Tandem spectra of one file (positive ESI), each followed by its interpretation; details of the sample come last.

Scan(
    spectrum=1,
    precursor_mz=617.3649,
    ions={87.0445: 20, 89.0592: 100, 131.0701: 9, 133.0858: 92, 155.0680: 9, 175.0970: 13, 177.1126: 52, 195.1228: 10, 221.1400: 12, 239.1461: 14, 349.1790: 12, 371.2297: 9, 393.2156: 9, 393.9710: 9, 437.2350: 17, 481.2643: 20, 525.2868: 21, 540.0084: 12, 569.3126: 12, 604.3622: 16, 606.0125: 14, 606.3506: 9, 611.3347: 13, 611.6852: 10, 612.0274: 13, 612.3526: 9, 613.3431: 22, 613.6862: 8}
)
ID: By mass alone: 89.0592 C4H9O2+, 87.0445 C4H7O2+. Commonly read as 89.0592 (polyethylene glycol unit), though other structures fit. RT 3.7 min.

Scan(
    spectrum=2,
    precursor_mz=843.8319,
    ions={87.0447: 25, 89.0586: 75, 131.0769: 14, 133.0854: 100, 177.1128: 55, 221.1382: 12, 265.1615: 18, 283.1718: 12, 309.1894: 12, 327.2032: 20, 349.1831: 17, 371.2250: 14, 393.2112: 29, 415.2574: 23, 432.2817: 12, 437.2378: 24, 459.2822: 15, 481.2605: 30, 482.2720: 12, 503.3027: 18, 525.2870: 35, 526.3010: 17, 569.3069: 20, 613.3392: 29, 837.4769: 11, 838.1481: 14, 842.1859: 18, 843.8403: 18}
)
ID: By mass alone: 89.0586 C4H9O2+, 87.0447 C4H7O2+. Commonly read as 89.0586 (polyethylene glycol unit), though other structures fit. RT 3.7 min.

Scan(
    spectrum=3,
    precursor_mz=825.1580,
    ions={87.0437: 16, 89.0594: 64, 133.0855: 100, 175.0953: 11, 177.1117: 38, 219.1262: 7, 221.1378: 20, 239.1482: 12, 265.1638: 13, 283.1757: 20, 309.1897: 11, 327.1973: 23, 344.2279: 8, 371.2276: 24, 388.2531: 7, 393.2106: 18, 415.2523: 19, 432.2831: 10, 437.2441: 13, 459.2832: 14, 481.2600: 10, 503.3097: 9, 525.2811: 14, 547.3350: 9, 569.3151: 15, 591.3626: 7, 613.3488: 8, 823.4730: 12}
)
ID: By mass alone: 89.0594 C4H9O2+, 87.0437 C4H7O2+. Commonly read as 89.0594 (polyethylene glycol unit), though other structures fit. RT 3.7 min.

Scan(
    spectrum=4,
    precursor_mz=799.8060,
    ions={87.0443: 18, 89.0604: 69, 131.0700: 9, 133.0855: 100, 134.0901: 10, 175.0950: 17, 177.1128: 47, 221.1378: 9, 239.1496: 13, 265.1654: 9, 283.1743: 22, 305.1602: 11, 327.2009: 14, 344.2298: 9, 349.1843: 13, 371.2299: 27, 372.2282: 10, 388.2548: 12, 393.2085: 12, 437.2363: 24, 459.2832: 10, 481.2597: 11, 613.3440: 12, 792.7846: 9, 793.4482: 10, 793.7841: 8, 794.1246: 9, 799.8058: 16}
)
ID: By mass alone: 89.0604 C4H9O2+, 87.0443 C4H7O2+. Commonly read as 89.0604 (polyethylene glycol unit), though other structures fit. RT 3.7 min.

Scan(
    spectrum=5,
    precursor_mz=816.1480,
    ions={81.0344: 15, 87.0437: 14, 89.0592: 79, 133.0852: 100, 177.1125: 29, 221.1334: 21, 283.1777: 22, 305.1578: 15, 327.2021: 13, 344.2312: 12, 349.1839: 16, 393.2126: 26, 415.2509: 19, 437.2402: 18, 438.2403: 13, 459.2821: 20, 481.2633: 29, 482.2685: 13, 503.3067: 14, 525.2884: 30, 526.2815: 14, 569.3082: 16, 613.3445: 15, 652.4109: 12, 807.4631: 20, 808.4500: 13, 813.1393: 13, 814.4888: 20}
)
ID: By mass alone: 89.0592 C4H9O2+, 87.0437 C4H7O2+. Commonly read as 89.0592 (polyethylene glycol unit), though other structures fit. RT 3.7 min.

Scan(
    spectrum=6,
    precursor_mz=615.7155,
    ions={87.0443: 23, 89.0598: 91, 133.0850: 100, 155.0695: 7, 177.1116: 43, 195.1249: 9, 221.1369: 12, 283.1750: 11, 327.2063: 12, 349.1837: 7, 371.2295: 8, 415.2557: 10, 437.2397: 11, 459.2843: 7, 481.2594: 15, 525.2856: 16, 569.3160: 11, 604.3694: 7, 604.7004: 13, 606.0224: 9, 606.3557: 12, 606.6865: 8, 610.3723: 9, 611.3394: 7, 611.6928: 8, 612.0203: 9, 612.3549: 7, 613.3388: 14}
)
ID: By mass alone: 89.0598 C4H9O2+, 87.0443 C4H7O2+. Commonly read as 89.0598 (polyethylene glycol unit), though other structures fit. RT 3.7 min.

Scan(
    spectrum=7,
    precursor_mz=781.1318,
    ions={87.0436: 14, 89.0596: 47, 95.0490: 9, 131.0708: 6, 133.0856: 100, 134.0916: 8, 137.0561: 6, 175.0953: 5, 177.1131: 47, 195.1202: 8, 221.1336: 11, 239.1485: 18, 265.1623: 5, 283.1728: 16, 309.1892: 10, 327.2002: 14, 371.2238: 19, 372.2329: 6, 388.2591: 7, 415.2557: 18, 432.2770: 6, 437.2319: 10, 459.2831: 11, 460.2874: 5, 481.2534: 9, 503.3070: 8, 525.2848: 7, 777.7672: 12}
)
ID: By mass alone: 131.0708 C6H11O3+, 89.0596 C4H9O2+, 87.0436 C4H7O2+. Commonly read as 89.0596 (polyethylene glycol unit), though other structures fit. RT 3.7 min.

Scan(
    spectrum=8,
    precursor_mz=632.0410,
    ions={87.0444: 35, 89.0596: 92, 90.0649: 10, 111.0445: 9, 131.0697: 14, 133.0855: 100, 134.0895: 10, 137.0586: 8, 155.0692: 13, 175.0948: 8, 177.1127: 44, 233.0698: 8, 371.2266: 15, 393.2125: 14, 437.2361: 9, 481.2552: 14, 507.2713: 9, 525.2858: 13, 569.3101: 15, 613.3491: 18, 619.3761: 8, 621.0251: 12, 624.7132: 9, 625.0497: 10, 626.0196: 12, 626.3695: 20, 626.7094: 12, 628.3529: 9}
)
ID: By mass alone: 111.0445 C6H7O2+, 89.0596 C4H9O2+, 87.0444 C4H7O2+. Commonly read as 89.0596 (polyethylene glycol unit), though other structures fit. RT 3.7 min.

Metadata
Source: Homo sapiens
Mass spectrometer: maXis
Preparation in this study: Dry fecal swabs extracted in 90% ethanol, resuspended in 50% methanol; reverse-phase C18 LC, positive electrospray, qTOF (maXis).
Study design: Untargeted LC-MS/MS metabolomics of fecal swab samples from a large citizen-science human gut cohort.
Clinical group: unhealthy (not otherwise specified)
Material: feces
Extract: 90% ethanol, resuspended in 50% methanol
Data set: AmericanGut3K dataset
Repository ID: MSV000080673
